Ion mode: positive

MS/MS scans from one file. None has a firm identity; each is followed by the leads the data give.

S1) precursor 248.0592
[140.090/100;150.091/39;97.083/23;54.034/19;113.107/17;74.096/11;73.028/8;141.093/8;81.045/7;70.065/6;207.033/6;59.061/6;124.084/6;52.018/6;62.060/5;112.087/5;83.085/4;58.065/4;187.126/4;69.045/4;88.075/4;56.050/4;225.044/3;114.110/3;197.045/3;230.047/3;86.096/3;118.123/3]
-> By mass alone: 81.045 C4H5N2+, 74.096 C4H12N+, 73.028 C3H5O2+, 70.065 C4H8N+, 54.034 C3H4N+, 52.018 C3H2N+.

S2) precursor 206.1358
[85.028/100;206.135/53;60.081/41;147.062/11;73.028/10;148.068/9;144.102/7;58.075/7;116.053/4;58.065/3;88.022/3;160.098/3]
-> Mass differences fit C3H9N to 147.062.

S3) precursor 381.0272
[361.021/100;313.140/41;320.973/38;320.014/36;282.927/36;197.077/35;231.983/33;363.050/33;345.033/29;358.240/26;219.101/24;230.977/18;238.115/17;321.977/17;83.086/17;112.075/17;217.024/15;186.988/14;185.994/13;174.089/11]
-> Mass differences fit HF to 361.021. By mass alone: 83.086 C6H11+.

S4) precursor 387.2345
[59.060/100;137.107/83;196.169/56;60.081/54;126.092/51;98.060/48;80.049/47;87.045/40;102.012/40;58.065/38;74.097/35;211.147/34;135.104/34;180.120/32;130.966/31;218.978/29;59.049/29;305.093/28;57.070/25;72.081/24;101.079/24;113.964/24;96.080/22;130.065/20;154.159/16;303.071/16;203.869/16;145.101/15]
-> By mass alone: 154.159 C10H20N+, 145.101 C11H13+, 137.107 C8H13N2+, 130.065 C9H8N+, 126.092 C7H12NO+, 98.060 C5H8NO+, 96.080 C6H10N+, 87.045 C4H7O2+, 80.049 C5H6N+, 74.097 C4H12N+, 72.081 C4H10N+, 60.081 C3H10N+, 59.060 C2H7N2+, 59.049 C3H7O+, 58.065 C3H8N+, 57.070 C4H9+. Often a marker: 130.065 (indole methylene); isomers are possible.

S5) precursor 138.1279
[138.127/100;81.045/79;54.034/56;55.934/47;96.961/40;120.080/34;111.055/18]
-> Ion formula probably C9H16N+.

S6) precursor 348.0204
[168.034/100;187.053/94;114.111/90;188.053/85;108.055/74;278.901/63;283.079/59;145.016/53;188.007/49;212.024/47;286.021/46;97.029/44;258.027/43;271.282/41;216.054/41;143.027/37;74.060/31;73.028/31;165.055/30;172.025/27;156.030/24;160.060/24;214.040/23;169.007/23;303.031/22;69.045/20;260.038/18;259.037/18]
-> By mass alone: 108.055 C5H6N3+, 97.029 C5H5O2+, 74.060 C3H8NO+, 73.028 C3H5O2+, 69.045 C3H5N2+.

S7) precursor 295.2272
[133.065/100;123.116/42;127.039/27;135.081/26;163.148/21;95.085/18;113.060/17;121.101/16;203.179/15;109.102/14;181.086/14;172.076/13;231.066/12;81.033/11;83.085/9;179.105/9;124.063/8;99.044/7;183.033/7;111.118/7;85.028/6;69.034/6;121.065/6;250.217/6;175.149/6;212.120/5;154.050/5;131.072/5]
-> C18H31O3+; most likely C18H30O3 as [M+H]+. No structure assigned. (p = 0.84).
Fragment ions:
  69.034: C4H5O+
  81.033: C5H5O+
  83.085: C6H11+
  85.028: C4H5O2+
  95.085: C7H11+
  99.044: C5H7O2+ (loss of C13H24O)
  113.060: C6H9O2+ (loss of C12H22O)
  121.065: C8H9O+ (loss of C10H22O2)
  121.101: C9H13+ (loss of C9H18O3)
  123.116: C9H15+ (loss of C9H16O3)
  127.039: C6H7O3+ (loss of C12H24)
  133.065: C9H9O+ (loss of C9H22O2)
  135.081: C9H11O+ (loss of C9H20O2)
  163.148: C12H19+ (loss of C6H12O3)
  175.149: C13H19+ (loss of C5H12O3)
  181.086: C10H13O3+ (loss of C8H18)
  203.179: C15H23+ (loss of C3H8O3)
Possible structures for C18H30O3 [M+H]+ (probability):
  3-tetradec-1-enyloxolane-2,5-dione, CCCCCCCCCCCCC=CC1CC(=O)OC1=O: 0.08
  COC(=O)C=CC1C(C)(O)CCC2C(C)(C)CCCC21C: 0.03
  none of these: 0.89

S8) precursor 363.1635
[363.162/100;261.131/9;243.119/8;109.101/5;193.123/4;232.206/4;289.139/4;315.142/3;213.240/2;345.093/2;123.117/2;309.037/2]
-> By mass alone: 123.117 C9H15+, 109.101 C8H13+.
